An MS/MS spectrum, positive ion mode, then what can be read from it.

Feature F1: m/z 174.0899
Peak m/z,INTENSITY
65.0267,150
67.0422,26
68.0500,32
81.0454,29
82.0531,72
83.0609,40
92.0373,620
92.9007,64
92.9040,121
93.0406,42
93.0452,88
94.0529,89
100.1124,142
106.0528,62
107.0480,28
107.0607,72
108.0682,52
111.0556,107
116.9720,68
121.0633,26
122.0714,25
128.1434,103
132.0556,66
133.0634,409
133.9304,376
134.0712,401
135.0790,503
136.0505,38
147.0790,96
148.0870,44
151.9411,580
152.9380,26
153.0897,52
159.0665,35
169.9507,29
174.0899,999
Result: Mass differences fit HCN to 147.0790. Low-mass fragments fit 159.0665 C8H7N4+, 134.0712 C7H8N3+, 132.0556 C7H6N3+, 107.0607 C6H7N2+, 68.0500 C4H6N+. Eluted at 7.4 min.

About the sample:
Sample origin: Homo sapiens
MS platform: Q Exactive
Material: blood plasma
Data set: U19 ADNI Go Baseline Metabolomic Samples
Tags: plasma
Repository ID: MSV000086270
